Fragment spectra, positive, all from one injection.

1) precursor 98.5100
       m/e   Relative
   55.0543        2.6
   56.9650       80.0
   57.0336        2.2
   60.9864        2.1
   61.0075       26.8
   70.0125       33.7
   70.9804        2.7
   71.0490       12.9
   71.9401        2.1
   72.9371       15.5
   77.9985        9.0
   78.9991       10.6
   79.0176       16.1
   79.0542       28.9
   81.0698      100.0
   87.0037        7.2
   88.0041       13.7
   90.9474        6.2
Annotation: No formula scored well. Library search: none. RT 2.7 min.

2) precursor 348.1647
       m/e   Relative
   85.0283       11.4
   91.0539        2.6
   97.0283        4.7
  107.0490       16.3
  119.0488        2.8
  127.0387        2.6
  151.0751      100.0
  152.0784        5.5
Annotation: [M+NH4]+ of C15H22O8; probably COc1cc(CCO)ccc1OC1OC(CO)C(O)C(O)C1O or a near isomer. Class: Organooxygen compounds. (p = 0.80). RT 2.7 min.
Annotated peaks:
- 151.0751: C9H11O2+
- 107.0490: C7H7O+
- 97.0283: C5H5O2+
- 85.0283: C4H5O2+
Structure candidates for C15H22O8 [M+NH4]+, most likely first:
- COc1cc(CCO)ccc1OC1OC(CO)C(O)C(O)C1O 6%
- COc1cc(CCOC2OC(CO)C(O)C(O)C2O)ccc1O 6%
- COc1ccc(CCO)cc1OC1OC(CO)C(O)C(O)C1O (in silico) 3%
- not listed 85%

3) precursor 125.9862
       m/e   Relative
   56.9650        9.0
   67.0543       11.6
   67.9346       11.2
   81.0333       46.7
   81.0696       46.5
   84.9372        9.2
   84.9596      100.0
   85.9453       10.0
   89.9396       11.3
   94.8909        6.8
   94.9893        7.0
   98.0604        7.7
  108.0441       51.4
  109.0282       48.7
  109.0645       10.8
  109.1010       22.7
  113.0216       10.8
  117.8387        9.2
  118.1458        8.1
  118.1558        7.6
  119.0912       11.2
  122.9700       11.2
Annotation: No formula scored well. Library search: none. RT 2.8 min.

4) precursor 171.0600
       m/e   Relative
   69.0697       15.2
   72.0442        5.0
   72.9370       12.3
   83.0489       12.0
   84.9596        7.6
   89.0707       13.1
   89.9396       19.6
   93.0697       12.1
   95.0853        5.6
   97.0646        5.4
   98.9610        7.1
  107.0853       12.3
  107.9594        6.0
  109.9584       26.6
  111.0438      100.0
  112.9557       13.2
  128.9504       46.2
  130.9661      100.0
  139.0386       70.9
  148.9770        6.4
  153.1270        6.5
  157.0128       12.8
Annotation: Low-mass fragments fit 95.0853 C7H11+, 93.0697 C7H9+, 69.0697 C5H9+. No formula scored well. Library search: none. RT 2.8 min.

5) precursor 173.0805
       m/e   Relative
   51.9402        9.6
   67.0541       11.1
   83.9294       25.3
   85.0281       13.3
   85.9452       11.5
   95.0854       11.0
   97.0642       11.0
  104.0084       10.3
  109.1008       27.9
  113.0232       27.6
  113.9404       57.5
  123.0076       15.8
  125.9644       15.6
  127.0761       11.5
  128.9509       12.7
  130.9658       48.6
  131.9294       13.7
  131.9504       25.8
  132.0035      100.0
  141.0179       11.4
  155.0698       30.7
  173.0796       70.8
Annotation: Composition C8H13O4+; not identified further. This scan alone may not settle the call. Some main peaks are unassigned, so the spectrum may be mixed. RT 2.8 min.

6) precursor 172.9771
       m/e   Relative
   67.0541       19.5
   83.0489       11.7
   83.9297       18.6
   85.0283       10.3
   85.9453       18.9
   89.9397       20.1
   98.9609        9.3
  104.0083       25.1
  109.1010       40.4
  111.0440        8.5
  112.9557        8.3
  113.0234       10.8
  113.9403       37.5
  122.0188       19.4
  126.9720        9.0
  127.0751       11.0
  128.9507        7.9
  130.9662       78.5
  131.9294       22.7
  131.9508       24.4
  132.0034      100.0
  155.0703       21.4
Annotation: Likely iron adduct ion: FeC4H7NO3+. (p = 0.96). RT 2.9 min.

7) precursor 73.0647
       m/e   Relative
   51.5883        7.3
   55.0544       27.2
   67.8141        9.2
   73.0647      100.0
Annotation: Likely formula C4H8O ([M+H]+, ion C4H9O+). Class: Organooxygen compounds. This scan alone may not settle the call. (p = 0.79). RT 2.9 min.
Annotated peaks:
- 73.0647: C4H9O+ precursor
- 55.0544: C4H7+
Structure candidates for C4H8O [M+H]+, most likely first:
- Butanone, CCC(C)=O 35%
- 2-methylpropanal, CC(C)C=O 15%
- Butanal, CCCC=O 8%
- not listed 42%

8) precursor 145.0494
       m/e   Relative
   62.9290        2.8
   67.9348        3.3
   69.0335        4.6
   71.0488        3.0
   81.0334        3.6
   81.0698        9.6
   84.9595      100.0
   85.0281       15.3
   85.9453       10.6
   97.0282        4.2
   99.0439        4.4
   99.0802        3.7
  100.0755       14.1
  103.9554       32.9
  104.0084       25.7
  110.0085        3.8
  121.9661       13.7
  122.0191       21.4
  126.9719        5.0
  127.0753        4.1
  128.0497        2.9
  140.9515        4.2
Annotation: Ion formula probably C6H9O4+. Some main peaks are unassigned, so the spectrum may be mixed. RT 2.9 min.

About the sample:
Listed for the study as a whole: Bacteria, Fungi
Instrument: Q Exactive Plus
Sample: method: reverse phase LC-MS/MS, Q Exactive Plus; material: wood shavings extract; extract: 50% methanol soak
Study: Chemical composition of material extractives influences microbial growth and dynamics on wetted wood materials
